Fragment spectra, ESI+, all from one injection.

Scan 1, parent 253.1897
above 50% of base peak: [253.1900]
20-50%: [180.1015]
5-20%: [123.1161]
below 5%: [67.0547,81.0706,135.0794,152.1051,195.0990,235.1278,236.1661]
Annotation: Ion C14H25N2O2+, likely [M+H]+ of C14H24N2O2; structure open. This scan alone may not settle the call. RT = 0.4 min.
Candidates for C14H24N2O2 [M+H]+, with the chance of each: CC1CC(=O)N(C2CC(C)(C)NC(C)(C)C2)C1=O: 0.28 | 1-(2,2,6,6-tetramethylpiperidin-4-yl)piperidine-2,6-dione, CC1(C)CC(N2C(=O)CCCC2=O)CC(C)(C)N1: 0.12 | something else: 0.60
Peak assignments: 67.0547: C5H7+ | 81.0706: C6H9+ | 123.1161: C9H15+ | 135.0794: C9H11O+ | 180.1015: C10H14NO2+ (C4H11N lost) | 253.1900: C14H25N2O2+ precursor

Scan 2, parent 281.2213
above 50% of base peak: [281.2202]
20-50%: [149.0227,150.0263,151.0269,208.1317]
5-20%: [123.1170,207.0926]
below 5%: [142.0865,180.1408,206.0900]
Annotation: By mass alone: 142.0865 C7H12NO2+, 123.1170 C9H15+. RT = 0.4 min

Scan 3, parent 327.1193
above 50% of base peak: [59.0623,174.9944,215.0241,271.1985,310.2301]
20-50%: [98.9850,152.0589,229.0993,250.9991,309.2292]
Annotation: Unassigned. RT = 0.4 min

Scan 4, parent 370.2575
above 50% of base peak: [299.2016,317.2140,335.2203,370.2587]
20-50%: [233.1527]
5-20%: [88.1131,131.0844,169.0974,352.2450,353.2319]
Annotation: Neutral losses: H2O to 352.2450, H2O + NH3 to 335.2203. RT = 0.5 min

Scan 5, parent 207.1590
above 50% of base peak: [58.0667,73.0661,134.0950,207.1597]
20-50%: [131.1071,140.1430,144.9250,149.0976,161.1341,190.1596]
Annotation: Best ion formula, uncertain: C10H23O4+. This ion alone may not settle the call. RT = 0.5 min

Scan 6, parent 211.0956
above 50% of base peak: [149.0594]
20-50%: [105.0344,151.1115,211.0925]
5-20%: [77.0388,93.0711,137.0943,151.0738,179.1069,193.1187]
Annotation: Ion C11H15O4+, likely [M+H]+ of C11H14O4; structure open. This scan alone may not settle the call. RT = 0.5 min.
Candidates for C11H14O4 [M+H]+, with the chance of each: 2-(2-Hydroxyethoxy)ethyl benzoate, O=C(OCCOCCO)c1ccccc1: 0.33 | 2-(methoxymethoxy)ethyl benzoate, COCOCCOC(=O)c1ccccc1: 0.19 | something else: 0.48
Peak assignments: 77.0388: C6H5+ | 149.0594: C9H9O2+ (C2H6O2 lost)

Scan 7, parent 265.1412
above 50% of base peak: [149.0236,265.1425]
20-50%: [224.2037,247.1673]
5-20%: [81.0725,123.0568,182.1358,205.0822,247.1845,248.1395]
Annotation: Unassigned. RT = 0.5 min

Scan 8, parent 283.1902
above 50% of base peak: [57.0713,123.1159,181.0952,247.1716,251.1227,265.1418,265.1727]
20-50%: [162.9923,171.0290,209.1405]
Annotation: Best ion formula, uncertain: C16H27O4+. RT = 0.5 min

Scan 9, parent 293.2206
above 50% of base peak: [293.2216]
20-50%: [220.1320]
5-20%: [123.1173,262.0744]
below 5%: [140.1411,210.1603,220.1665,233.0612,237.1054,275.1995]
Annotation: By mass alone: 123.1173 C9H15+. RT = 0.5 min

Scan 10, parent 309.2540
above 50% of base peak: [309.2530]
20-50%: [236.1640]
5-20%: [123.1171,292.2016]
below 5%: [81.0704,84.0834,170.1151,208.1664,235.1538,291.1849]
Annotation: Ion C18H33N2O2+, likely [M+H]+ of C18H32N2O2; structure open. This scan alone may not settle the call. RT = 0.5 min.
Peak assignments: 81.0704: C6H9+ | 123.1171: C9H15+ | 236.1640: C14H22NO2+ (C4H11N lost) | 309.2530: C18H33N2O2+ precursor

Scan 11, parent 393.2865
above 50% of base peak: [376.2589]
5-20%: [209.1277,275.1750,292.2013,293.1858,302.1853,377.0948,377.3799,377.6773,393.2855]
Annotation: Tentatively CC(C)(C)C(=O)Nc1cc(NC(=O)C(C)(C)C)cc(NC(=O)C(C)(C)C)c1 (C21H33N3O3, [M+NH4]+). Class: Benzene and substituted derivatives. RT = 0.5 min.
Candidates for C21H33N3O3 [M+NH4]+, with the chance of each: CC(C)(C)C(=O)Nc1cc(NC(=O)C(C)(C)C)cc(NC(=O)C(C)(C)C)c1: 0.62 | N-[3,5-bis(2-methylbutanoylamino)phenyl]-2-methylbutanamide, CCC(C)C(=O)Nc1cc(NC(=O)C(C)CC)cc(NC(=O)C(C)CC)c1: 0.05 | something else: 0.33
Peak assignments: 209.1277: C11H17N2O2+ | 275.1750: C16H23N2O2+ | 292.2013: C16H26N3O2+ | 293.1858: C16H25N2O3+ | 376.2589: C21H34N3O3+ (NH3 lost) | 393.2855: C21H37N4O3+ precursor

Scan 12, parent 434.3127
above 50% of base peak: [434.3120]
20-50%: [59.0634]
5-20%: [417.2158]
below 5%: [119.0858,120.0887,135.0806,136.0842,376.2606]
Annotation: Best ion formula, uncertain: C23H40N5O3+. This ion alone may not settle the call. RT = 0.6 min

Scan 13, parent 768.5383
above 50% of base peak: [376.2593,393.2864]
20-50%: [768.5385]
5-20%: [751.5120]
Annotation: Tentatively CC(C)(C)C(=O)Nc1cc(NC(=O)C(C)(C)C)cc(NC(=O)C(C)(C)C)c1 (C21H33N3O3, [2M+NH4]+). This ion alone may not settle the call. RT = 0.7 min.
Peak assignments: 376.2593: C21H34N3O3+ | 393.2864: C21H37N4O3+ | 751.5120: C42H67N6O6+ (NH3 lost) | 768.5385: C42H70N7O6+ precursor

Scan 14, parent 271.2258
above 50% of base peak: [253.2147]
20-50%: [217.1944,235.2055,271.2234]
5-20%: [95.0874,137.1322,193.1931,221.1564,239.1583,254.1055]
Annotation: Best ion formula, uncertain: C16H31O3+. This scan alone may not settle the call. RT = 0.7 min.
Peak assignments: 137.1322: C10H17+ | 217.1944: C16H25+ (3 H2O lost) | 235.2055: C16H27O+ (2 H2O lost) | 253.2147: C16H29O2+ (H2O lost) | 271.2234: C16H31O3+ precursor

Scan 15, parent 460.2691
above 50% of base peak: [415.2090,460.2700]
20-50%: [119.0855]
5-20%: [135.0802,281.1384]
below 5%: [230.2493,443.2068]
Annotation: Best ion formula, uncertain: C26H38NO6+. RT = 0.7 min.
Peak assignments: 119.0855: C9H11+ | 135.0802: C9H11O+ | 281.1384: C15H21O5+ | 415.2090: C24H31O6+ (C2H7N lost) | 460.2700: C26H38NO6+ precursor

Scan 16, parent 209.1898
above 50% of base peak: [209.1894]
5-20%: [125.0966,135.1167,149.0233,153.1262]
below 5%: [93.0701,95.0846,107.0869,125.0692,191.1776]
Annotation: Ion formula C14H25O+; adduct and structure open. This scan alone may not settle the call. RT = 0.8 min

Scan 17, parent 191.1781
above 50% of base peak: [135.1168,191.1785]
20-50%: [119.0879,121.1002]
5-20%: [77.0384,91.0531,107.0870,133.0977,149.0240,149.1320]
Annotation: Neutral losses: C3H6 to 149.1320. By mass alone: 149.1320 C11H17+, 135.1168 C10H15+, 77.0384 C6H5+. RT = 0.9 min

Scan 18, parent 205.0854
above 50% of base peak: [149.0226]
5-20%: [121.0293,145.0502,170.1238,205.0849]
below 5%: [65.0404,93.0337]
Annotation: Tentatively Monobutyl phthalate, CCCCOC(=O)c1ccccc1C(=O)O (C12H14O4, [M+H-H2O]+). Class: Benzene and substituted derivatives. This scan alone may not settle the call. RT = 0.9 min.
Candidates for C12H14O4 [M+H-H2O]+, with the chance of each: Monobutyl phthalate, CCCCOC(=O)c1ccccc1C(=O)O: 0.53 | something else: 0.47
Peak assignments: 121.0293: C7H5O2+ (C5H8O lost) | 149.0226: C8H5O3+ (C4H8 lost) | 205.0849: C12H13O3+ precursor

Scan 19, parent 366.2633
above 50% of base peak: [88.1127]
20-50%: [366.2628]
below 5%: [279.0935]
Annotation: Best ion formula, uncertain: C21H36NO4+. RT = 0.9 min.
Candidates for C21H35NO4 [M+H]+, with the chance of each: CCCCCCCCCCCCNC(Cc1ccc(O)c(O)c1)C(=O)O: 0.05 | something else: 0.95
Peak assignments: 88.1127: C5H14N+ | 366.2628: C21H36NO4+ precursor

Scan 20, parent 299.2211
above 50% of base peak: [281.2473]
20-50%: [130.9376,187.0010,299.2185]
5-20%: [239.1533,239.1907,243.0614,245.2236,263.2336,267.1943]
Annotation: Neutral losses: CH4O to 267.1943. RT = 0.9 min

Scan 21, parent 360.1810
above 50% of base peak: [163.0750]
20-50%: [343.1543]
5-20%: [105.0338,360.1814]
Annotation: Tentatively Di(propylene glycol) dibenzoate, CC(COCC(C)OC(=O)c1ccccc1)OC(=O)c1ccccc1 or a related isomer (C20H22O5, [M+NH4]+). RT = 0.9 min.
Candidates for C20H22O5 [M+NH4]+, with the chance of each: Di(propylene glycol) dibenzoate, CC(COCC(C)OC(=O)c1ccccc1)OC(=O)c1ccccc1: 0.40 | 3-(3-benzoyloxypropoxy)propyl benzoate, O=C(OCCCOCCCOC(=O)c1ccccc1)c1ccccc1: 0.08 | 2-(2-benzoyloxypropoxy)propyl benzoate, CC(COC(=O)c1ccccc1)OCC(C)OC(=O)c1ccccc1: 0.04 | 2-(1-benzoyloxypropan-2-yloxy)propyl benzoate, CC(COC(=O)c1ccccc1)OC(C)COC(=O)c1ccccc1: 0.03 | something else: 0.45
Peak assignments: 105.0338: C7H5O+ | 163.0750: C10H11O2+ | 343.1543: C20H23O5+ (NH3 lost) | 360.1814: C20H26NO5+ precursor

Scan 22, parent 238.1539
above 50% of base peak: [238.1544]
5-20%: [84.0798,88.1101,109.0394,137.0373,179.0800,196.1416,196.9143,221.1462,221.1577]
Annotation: Neutral losses: C3H9N to 179.0800. By mass alone: 109.0394 C5H5N2O+. RT = 0.9 min

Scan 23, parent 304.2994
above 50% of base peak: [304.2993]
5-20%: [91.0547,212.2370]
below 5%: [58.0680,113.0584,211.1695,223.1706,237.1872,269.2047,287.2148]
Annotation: Ion formula C21H38N+; adduct and structure open. Class: Benzene and substituted derivatives. This scan alone may not settle the call. RT = 0.9 min.
Peak assignments: 91.0547: C7H7+ | 212.2370: C14H30N+ (C7H8 lost) | 304.2993: C21H38N+ precursor

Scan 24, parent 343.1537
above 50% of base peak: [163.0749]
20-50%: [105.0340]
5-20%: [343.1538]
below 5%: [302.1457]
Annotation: Tentatively Di(propylene glycol) dibenzoate, CC(COCC(C)OC(=O)c1ccccc1)OC(=O)c1ccccc1 (C20H22O5, [M+H]+). Class: Benzene and substituted derivatives. RT = 0.9 min.
Candidates for C20H22O5 [M+H]+, with the chance of each: Di(propylene glycol) dibenzoate, CC(COCC(C)OC(=O)c1ccccc1)OC(=O)c1ccccc1: 0.69 | 2-(2-benzoyloxypropoxy)propyl benzoate, CC(COC(=O)c1ccccc1)OCC(C)OC(=O)c1ccccc1: 0.09 | 3-(3-benzoyloxypropoxy)propyl benzoate, O=C(OCCCOCCCOC(=O)c1ccccc1)c1ccccc1: 0.08 | 2-(1-benzoyloxypropan-2-yloxy)propyl benzoate, CC(COC(=O)c1ccccc1)OC(C)COC(=O)c1ccccc1: 0.08 | something else: 0.06
Peak assignments: 105.0340: C7H5O+ | 163.0749: C10H11O2+ | 343.1538: C20H23O5+ precursor

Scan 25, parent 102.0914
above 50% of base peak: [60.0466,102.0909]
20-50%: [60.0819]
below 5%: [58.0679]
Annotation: Best ion formula, uncertain: C5H12NO+. RT = 1.0 min

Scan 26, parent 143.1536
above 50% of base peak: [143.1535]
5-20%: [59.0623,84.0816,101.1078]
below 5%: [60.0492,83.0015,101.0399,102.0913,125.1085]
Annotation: By mass alone: 101.1078 C5H13N2+. RT = 1.0 min

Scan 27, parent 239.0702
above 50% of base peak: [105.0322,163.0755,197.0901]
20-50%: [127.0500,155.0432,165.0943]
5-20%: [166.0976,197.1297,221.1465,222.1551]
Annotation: Best ion formula, uncertain: C15H11O3+. RT = 1.0 min

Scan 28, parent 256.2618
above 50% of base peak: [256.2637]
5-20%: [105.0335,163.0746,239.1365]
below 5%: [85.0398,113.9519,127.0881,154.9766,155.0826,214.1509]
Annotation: Unassigned. RT = 1.0 min

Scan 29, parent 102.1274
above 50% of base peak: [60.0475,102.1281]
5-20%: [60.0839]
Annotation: Best ion formula, uncertain: C6H16N+. RT = 1.3 min

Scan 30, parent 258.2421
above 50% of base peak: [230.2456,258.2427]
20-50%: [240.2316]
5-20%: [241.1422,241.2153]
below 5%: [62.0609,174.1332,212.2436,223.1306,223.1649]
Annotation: Neutral losses: NH3 to 241.2153, H2O to 240.2316, CO to 230.2456. RT = 1.3 min

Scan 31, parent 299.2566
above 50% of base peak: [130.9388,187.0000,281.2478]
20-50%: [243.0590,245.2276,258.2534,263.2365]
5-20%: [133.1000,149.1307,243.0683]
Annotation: Unknown. RT = 1.3 min

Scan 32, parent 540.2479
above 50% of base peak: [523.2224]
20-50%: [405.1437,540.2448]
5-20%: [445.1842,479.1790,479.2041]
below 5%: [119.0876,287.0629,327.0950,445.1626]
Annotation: Neutral losses: NH3 to 523.2224. Formula candidates: C30H35N3NaO5+ 0.17. RT = 1.3 min

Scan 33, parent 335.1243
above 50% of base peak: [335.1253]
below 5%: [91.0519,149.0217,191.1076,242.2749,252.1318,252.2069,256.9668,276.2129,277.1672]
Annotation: Best ion formula, uncertain: C19H20NaO4+. This ion alone may not settle the call. RT = 1.4 min

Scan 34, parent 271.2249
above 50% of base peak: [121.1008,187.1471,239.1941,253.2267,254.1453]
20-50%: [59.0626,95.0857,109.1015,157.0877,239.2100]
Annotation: Unknown. RT = 1.4 min

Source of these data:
Species: Mus musculus
Treatment: adipocyte conditioned medium, palmitate + oleate
Method: QTOF positive mode
Genotype: RAGE knockout
Material: macrophages
Title: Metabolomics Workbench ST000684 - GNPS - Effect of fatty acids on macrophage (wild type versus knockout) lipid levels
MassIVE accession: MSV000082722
